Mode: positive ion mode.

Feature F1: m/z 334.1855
very strong (> 50 %) at m/z 97.0647 [C6H9O+] / 99.0439 [C5H7O2+] / 101.0598 [C5H9O2+] / 115.0751 [C6H11O2+].
strong (20–50 %) at m/z 95.0849 [C7H11+] / 109.0647 [C7H9O+] / 113.0592 [C6H9O2+] / 119.0856 [C9H11+] / 120.0883 / 123.0809 [C8H11O+] / 131.0706 [C6H11O3+] / 164.1058 / 169.0856 [C9H13O3+ (loss of C6H15NO4)] / 195.1346 / 215.1261 / 241.2711 / 248.8083 / 274.1822 / 316.1940 / 316.2274.
medium (5–20 %) at m/z 113.0683 / 145.1899 / 218.1165 / 267.7635 / 301.3117.
-> Ion C15H28NO7+, likely [M+NH4]+ of C15H24O7; structure open. A better scan would help confirm this. RT = 10.4 min

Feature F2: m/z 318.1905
very strong (> 50 %) at m/z 99.0440 [C5H7O2+].
strong (20–50 %) at m/z 97.0647 [C6H9O+] / 115.0754 [C6H11O2+] / 157.0859 [C8H13O3+ (loss of C7H15NO3)].
medium (5–20 %) at m/z 95.0855 [C7H11+] / 101.0597 [C5H9O2+] / 113.0595 [C6H9O2+] / 123.0804 [C8H11O+ (loss of C7H17NO5)] / 125.0598 [C7H9O2+ (loss of C8H19NO4)] / 141.0915 [C8H13O2+ (loss of C7H15NO4)] / 169.0860 [C9H13O3+ (loss of C6H15NO3)] / 300.1949.
weak (≤ 5 %) at m/z 109.0647 [C7H9O+] / 109.1014 [C8H13+] / 111.0807 [C7H11O+] / 145.0501 [C6H9O4+ (loss of C9H19NO2)].
-> Ion C15H28NO6+, likely [M+NH4]+ of C15H24O6; structure open. RT = 10.4 min.
Ranked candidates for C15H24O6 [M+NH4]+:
  CC=COC1C(C2COC(C)(C)O2)OC2OC(C)(C)OC21 (0.11)
  not listed (0.89)

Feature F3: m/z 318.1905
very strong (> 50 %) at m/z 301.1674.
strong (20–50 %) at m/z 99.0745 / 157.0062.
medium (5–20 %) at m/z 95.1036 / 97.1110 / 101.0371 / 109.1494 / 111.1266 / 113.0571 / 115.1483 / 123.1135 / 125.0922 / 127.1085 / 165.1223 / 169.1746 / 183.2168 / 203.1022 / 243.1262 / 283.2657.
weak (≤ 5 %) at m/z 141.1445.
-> Composition C15H28NO6+; not identified further. A better scan would help confirm this. RT = 10.4 min

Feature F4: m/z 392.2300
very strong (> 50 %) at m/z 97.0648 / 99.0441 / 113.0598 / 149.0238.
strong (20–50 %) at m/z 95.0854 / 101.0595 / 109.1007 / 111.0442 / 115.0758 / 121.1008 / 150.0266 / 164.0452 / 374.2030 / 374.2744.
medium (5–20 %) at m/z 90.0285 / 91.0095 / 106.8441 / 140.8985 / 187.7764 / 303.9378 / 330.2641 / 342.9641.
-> Fragments with one fitting formula: 121.1008 C9H13+, 115.0758 C6H11O2+, 113.0598 C6H9O2+, 111.0442 C6H7O2+, 109.1007 C8H13+, 101.0595 C5H9O2+, 99.0441 C5H7O2+, 97.0648 C6H9O+, 95.0854 C7H11+. Formula: undetermined. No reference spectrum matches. RT = 10.4 min

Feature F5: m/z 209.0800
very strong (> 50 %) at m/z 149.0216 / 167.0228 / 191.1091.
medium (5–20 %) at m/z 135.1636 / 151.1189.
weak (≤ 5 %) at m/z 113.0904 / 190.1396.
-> Tentative composition C11H13O4+. A better scan would help confirm this. Much of the strong signal is not assigned to this ion. RT = 10.5 min

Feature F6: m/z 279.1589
very strong (> 50 %) at m/z 149.0235 [C8H5O3+ (loss of C8H18O)].
strong (20–50 %) at m/z 279.1573 [precursor].
medium (5–20 %) at m/z 109.1010 [C8H13+ (loss of C8H10O4)] / 121.1015 [C9H13+ (loss of C7H10O4)] / 123.0800 [C8H11O+ (loss of C8H12O3)] / 137.0964 [C9H13O+ (loss of C7H10O3)] / 149.1328 [C11H17+ (loss of C5H6O4)] / 151.1138 / 261.2212.
weak (≤ 5 %) at m/z 111.0443 [C6H7O2+ (loss of C10H16O2)] / 111.0798 [C7H11O+ (loss of C9H12O3)] / 135.0810 [C9H11O+ (loss of C7H12O3)] / 139.1126 [C9H15O+ (loss of C7H8O3)] / 177.1275 [C12H17O+ (loss of C4H6O3)] / 191.1053 / 191.1428 [C13H19O+ (loss of C3H4O3)] / 193.1583 [C13H21O+ (loss of C3H2O3)].
-> Ion C16H23O4+, likely [M+H]+ of C16H22O4; structure open. Class: Benzene and substituted derivatives. RT = 10.5 min.
Ranked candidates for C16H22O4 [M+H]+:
  Dibutyl phthalate, CCCCOC(=O)c1ccccc1C(=O)OCCCC (0.30)
  Diisobutyl phthalate, CC(C)COC(=O)c1ccccc1C(=O)OCC(C)C (0.11)
  MEHP, CCCCC(CC)COC(=O)c1ccccc1C(=O)O (0.06)
  Octyl hydrogen phthalate, CCCCCCCCOC(=O)c1ccccc1C(=O)O (0.05)
  not listed (0.48)

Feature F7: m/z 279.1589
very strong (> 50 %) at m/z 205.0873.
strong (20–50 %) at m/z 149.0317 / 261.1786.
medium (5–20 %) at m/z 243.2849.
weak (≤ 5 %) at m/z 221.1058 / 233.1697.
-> Composition C16H23O4+; not identified further. A better scan would help confirm this. RT = 10.5 min

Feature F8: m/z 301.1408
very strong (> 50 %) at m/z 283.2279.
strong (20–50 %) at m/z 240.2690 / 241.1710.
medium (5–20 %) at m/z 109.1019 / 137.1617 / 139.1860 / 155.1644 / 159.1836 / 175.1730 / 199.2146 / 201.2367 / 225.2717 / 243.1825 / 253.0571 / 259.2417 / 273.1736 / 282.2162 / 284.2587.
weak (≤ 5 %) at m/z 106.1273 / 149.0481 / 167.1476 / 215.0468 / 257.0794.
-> Tentative composition C16H22NaO4+. A better scan would help confirm this. Much of the strong signal is not assigned to this ion. RT = 10.5 min

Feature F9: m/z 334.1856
very strong (> 50 %) at m/z 97.0646 [C6H9O+] / 99.0441 [C5H7O2+] / 101.0600 [C5H9O2+] / 113.0598 [C6H9O2+] / 115.0754 [C6H11O2+] / 316.1929.
strong (20–50 %) at m/z 119.0856 [C9H11+] / 120.0889 / 123.0807 [C8H11O+] / 131.0700 [C6H11O3+] / 169.0868 [C9H13O3+ (loss of C6H15NO4)] / 177.1432 / 245.8783 / 274.1787.
medium (5–20 %) at m/z 157.8382 / 189.9646 / 258.9407 / 292.3487 / 304.0645 / 331.0407.
-> Tentative composition C15H28NO7+. This spectrum alone may not be enough to confirm it. RT = 10.5 min

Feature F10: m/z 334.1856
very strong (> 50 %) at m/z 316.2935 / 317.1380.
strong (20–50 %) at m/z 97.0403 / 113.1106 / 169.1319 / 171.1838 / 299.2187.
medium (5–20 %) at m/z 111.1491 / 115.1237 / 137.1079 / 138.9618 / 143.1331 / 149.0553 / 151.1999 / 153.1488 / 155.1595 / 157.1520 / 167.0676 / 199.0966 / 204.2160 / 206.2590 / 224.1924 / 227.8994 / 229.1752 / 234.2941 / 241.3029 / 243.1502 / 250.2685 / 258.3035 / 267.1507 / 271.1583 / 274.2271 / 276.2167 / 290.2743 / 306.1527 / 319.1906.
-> Fragments with one fitting formula: 137.1079 C8H13N2+, 115.1237 C6H15N2+, 97.0403 C4H5N2O+. Formula: undetermined. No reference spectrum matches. RT = 10.5 min

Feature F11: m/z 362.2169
very strong (> 50 %) at m/z 97.0648 [C6H9O+] / 99.0442 [C5H7O2+].
strong (20–50 %) at m/z 101.0597 [C5H9O2+] / 109.1011 [C8H13+] / 113.0599 [C6H9O2+] / 115.0754 [C6H11O2+] / 119.0857 [C9H11+] / 123.0807 [C8H11O+] / 131.0703 [C6H11O3+] / 157.0863 [C8H13O3+].
medium (5–20 %) at m/z 91.0541 [C7H7+] / 95.0856 [C7H11+] / 111.0804 [C7H11O+] / 121.1005 [C9H13+] / 125.0600 [C7H9O2+] / 143.0720 / 154.1004 / 245.1530 [C16H21O2+ (loss of CH11NO5)] / 255.7227 / 261.1973 / 269.3022 / 326.7097 / 344.2128 / 354.2077.
-> Ion C17H32NO7+, likely [M+NH4]+ of C17H28O7; structure open. RT = 10.5 min

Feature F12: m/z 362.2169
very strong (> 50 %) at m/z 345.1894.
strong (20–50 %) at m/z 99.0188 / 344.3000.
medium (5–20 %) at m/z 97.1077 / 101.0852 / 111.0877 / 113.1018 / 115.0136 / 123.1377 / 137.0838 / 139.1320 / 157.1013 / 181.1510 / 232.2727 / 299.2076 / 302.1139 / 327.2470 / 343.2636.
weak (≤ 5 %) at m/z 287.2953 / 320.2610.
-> Composition C17H32NO7+; not identified further. A better scan would help confirm this. RT = 10.6 min

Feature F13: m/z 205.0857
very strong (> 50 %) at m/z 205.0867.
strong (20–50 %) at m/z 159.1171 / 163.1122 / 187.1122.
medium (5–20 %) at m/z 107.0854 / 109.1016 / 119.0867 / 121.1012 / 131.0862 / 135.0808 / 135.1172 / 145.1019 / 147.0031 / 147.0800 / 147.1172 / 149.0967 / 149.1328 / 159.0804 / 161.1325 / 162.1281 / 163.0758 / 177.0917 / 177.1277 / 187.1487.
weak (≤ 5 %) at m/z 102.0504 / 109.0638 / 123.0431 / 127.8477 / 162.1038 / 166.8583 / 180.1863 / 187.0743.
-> Tentative composition C12H13O3+. A better scan would help confirm this. RT = 10.6 min

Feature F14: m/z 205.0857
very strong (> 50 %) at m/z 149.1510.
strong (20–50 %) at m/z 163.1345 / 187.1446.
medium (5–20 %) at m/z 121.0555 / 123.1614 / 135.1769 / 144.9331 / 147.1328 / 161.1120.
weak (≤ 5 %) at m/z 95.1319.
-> Tentative composition C12H13O3+. A better scan would help confirm this. Much of the strong signal is not assigned to this ion. RT = 10.6 min

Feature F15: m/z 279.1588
very strong (> 50 %) at m/z 149.0236 [C8H5O3+ (loss of C8H18O)].
strong (20–50 %) at m/z 279.1576 [precursor].
medium (5–20 %) at m/z 109.1014 [C8H13+ (loss of C8H10O4)] / 123.0799 [C8H11O+ (loss of C8H12O3)] / 137.0963 [C9H13O+ (loss of C7H10O3)] / 151.1116 [C10H15O+ (loss of C6H8O3)] / 261.2220.
weak (≤ 5 %) at m/z 123.1168 [C9H15+ (loss of C7H8O4)] / 139.1108 / 261.1859.
-> Ion C16H23O4+, likely [M+H]+ of C16H22O4; structure open. Class: Benzene and substituted derivatives. RT = 10.6 min.
Ranked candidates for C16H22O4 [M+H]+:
  Dibutyl phthalate, CCCCOC(=O)c1ccccc1C(=O)OCCCC (0.30)
  Diisobutyl phthalate, CC(C)COC(=O)c1ccccc1C(=O)OCC(C)C (0.07)
  MEHP, CCCCC(CC)COC(=O)c1ccccc1C(=O)O (0.05)
  not listed (0.58)

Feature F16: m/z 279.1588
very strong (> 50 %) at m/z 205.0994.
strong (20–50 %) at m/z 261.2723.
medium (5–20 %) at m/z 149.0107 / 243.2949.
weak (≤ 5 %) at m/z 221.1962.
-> Composition C16H23O4+; not identified further. A better scan would help confirm this. RT = 10.6 min

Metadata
Organism: Homo sapiens
Acquired on: LTQ Orbitrap Velos
Time: 24 h
Treatment: Ebola virus infection
Material: hepatocarcinoma cell line cells
Extract: chloroform/methanol lipid phase (MPLEx)
Method: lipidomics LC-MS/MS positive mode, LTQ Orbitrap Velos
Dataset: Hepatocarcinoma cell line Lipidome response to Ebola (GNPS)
